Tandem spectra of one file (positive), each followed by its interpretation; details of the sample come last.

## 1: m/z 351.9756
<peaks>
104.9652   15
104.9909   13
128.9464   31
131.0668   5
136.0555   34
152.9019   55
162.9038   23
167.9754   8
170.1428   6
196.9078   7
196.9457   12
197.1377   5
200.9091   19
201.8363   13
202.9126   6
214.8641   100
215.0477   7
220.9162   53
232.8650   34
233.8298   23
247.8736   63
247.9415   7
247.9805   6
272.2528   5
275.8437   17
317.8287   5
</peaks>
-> Likely inorganic or metal-containing ion. Confidence 0.65. Retention 0.3 min.

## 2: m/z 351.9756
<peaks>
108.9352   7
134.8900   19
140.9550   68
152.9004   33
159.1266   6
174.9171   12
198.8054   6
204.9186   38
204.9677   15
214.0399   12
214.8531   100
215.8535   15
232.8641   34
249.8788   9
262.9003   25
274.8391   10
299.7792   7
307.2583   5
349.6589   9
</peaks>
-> Likely inorganic or metal-containing ion. Confidence 0.65. Retention 0.7 min.

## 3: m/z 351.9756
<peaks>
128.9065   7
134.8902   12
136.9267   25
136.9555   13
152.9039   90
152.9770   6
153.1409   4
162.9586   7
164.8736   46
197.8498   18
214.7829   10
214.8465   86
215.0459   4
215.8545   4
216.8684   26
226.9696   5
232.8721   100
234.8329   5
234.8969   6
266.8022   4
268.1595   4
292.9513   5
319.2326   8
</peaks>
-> Likely inorganic or metal-containing ion. Confidence 0.65. Retention 1.4 min.

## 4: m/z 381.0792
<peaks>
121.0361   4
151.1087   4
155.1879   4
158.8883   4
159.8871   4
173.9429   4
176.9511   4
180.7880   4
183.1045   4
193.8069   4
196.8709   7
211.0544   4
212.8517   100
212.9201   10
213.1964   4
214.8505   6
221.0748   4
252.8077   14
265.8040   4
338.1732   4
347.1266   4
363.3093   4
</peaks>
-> Likely inorganic or metal-containing ion. Confidence 0.65. Retention 2.1 min.

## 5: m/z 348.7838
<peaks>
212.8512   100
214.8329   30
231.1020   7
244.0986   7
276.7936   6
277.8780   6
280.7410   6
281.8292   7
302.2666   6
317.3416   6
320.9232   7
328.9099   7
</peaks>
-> Likely inorganic or metal-containing ion. Confidence 0.65. Retention 2.1 min.

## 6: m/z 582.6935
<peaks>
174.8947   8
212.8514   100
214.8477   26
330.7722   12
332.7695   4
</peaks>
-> Likely inorganic or metal-containing ion. Confidence 0.80. Retention 2.3 min.

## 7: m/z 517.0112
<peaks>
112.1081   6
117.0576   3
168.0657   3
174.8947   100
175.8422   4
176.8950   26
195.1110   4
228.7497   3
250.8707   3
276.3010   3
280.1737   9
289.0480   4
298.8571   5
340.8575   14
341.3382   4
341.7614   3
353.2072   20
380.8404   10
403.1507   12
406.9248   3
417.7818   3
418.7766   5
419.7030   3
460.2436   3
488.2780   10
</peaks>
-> Likely inorganic or metal-containing ion. This scan alone may not settle the call. Confidence 0.69. Retention 2.4 min.

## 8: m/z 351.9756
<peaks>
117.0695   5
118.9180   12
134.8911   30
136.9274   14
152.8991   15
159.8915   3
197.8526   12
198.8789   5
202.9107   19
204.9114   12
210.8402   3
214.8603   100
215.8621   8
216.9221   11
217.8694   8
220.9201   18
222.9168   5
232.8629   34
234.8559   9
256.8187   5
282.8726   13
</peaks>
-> Likely inorganic or metal-containing ion. Confidence 0.80. Retention 4.3 min.

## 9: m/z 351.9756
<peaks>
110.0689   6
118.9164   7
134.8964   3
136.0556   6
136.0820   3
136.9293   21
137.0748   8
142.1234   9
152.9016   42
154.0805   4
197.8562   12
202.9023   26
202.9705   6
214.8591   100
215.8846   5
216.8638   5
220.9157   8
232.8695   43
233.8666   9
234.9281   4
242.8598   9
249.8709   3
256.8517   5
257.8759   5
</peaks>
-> Likely inorganic or metal-containing ion. Confidence 0.80. Retention 4.9 min.

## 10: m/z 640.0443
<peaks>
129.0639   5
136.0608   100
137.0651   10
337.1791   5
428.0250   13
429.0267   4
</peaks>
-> Tentative composition C15H25N5O17P3+. This scan alone may not settle the call. Confidence 0.61. Retention 5.5 min.
Peaks: 136.0608 = C4H10NO4+

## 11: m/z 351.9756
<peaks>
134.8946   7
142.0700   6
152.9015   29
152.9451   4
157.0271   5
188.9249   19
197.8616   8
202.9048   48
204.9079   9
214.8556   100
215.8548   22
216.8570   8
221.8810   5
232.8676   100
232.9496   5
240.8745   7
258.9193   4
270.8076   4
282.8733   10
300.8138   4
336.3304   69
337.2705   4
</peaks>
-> Likely inorganic or metal-containing ion. Confidence 0.65. Retention 6.4 min.

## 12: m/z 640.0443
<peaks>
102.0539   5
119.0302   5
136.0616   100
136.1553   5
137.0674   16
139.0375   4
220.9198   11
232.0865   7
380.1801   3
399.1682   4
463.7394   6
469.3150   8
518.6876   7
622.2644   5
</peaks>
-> Likely formula C15H24N5O17P3 ([M+H]+, ion C15H25N5O17P3+). Class: Purine nucleotides. Confidence 0.72. Retention 7.7 min.
Peaks: 136.0616 = C5H6N5+
Possible structures for C15H24N5O17P3 [M+H]+ (probability): ADP-ribose 1''-phosphate, Nc1ncnc2c1ncn2C1OC(COP(=O)(O)OP(=O)(O)OCC2OC(OP(=O)(O)O)C(O)C2O)C(O)C1O: 0.14; Nc1ncnc2c1ncn2C1OC(COP(=O)(O)OP(=O)(O)OP(=O)(O)OCC2OC(O)C(O)C2O)C(O)C1O: 0.08; ADP-ribose 2'-phosphate, Nc1ncnc2c1ncn2C1OC(COP(=O)(O)OP(=O)(O)OC2OC(CO)C(O)C2O)C(O)C1OP(=O)(O)O: 0.04; Nc1ncnc2c1ncn2C1OC(COP(=O)(O)OP(=O)(O)OP(=O)(O)O)C(O)C1OC1OC(CO)C(O)C1O: 0.04; Nc1ncnc2c1ncn2C1OC(COP(=O)(O)OP(=O)(O)O)C(O)C1OC1OC(COP(=O)(O)O)C(O)C1O: 0.03; none of these: 0.67

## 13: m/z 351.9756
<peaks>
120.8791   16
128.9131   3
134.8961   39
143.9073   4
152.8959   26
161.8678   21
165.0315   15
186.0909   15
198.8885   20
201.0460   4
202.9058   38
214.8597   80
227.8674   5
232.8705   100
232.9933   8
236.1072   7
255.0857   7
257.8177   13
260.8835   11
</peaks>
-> Likely inorganic or metal-containing ion. Confidence 0.65. Retention 7.7 min.

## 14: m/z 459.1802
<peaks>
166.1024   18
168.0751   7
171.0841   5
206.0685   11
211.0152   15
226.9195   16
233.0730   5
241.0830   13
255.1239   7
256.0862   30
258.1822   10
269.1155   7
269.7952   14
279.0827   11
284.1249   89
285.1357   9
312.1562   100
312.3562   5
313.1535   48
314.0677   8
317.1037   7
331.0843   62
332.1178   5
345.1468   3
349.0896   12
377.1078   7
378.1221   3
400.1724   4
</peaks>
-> Tentative composition C21H27N6O4S+. This scan alone may not settle the call. Retention 14.7 min.

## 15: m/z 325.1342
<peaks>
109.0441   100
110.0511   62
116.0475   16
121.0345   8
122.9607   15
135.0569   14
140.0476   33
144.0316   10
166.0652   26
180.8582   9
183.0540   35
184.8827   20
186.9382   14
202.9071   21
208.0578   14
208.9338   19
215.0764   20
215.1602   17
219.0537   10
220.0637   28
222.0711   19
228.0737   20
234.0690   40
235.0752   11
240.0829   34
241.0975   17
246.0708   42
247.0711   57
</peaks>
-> Likely formula C19H17FN2O2 ([M+H]+, ion C19H18FN2O2+). Retention 16.9 min.

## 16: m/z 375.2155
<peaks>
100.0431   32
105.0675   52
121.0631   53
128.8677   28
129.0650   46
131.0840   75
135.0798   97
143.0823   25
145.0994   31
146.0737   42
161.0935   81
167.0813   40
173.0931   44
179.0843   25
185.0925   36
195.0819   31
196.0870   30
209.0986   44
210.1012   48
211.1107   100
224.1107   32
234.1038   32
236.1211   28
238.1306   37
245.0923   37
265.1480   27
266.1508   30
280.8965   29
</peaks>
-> Composition C22H31O5+; not identified further. Some main peaks are unassigned, so the spectrum may be mixed. Retention 20.7 min.

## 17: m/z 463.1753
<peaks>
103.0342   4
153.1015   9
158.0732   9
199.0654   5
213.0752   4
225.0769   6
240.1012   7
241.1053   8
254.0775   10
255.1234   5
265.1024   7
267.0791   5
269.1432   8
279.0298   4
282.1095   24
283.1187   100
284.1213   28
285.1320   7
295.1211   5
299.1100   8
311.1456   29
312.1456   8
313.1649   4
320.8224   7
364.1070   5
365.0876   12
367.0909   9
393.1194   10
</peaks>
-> Tentative composition C20H27N6O5S+. Confidence 0.57. Retention 21.0 min.
Peaks: 153.1015 = C8H13N2O+; 199.0654 = C7H11N4OS+; 213.0752 = C10H13O5+; 254.0775 = C10H12N3O5+; 269.1432 = C12H21N4OS+; 279.0298 = C9H7N6O3S+; 311.1456 = C12H19N6O4+; 312.1456 = C16H18N5O2+; 364.1070 = C15H18N5O4S+ loss of C5H9NO
Possible structures for C20H26N6O5S [M+H]+ (probability): CCCc1nc(C)c2c(=O)[nH]c(-c3cc(S(=O)(=O)NCCNC=O)ccc3OCC)nn12 (in silico): 0.11; none of these: 0.89

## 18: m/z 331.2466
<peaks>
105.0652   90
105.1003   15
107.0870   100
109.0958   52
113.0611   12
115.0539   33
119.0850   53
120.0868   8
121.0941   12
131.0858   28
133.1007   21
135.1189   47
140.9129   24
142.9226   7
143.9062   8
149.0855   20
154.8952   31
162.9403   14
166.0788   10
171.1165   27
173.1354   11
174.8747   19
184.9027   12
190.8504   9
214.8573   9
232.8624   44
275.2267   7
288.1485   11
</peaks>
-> Tentative composition C18H35O5+. This scan alone may not settle the call. Some main peaks are unassigned, so the spectrum may be mixed. Retention 23.0 min.

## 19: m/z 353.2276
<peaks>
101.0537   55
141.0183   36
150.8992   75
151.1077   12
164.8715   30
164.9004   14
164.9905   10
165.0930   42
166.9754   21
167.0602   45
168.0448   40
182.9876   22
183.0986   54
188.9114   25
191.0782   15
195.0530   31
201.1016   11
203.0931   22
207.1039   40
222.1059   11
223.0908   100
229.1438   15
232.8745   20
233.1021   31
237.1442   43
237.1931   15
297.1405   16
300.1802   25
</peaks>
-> Tentative composition C18H34NaO5+. Another ion of the same compound would help confirm this. Some main peaks are unassigned, so the spectrum may be mixed. Retention 23.0 min.

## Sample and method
Sample origin: Homo sapiens
MS platform: 6530 QTOF
Sample metadata: time: 2 h
Project: sildenafil human invitro metabolites as time
Keywords: sildenafil, metabolism
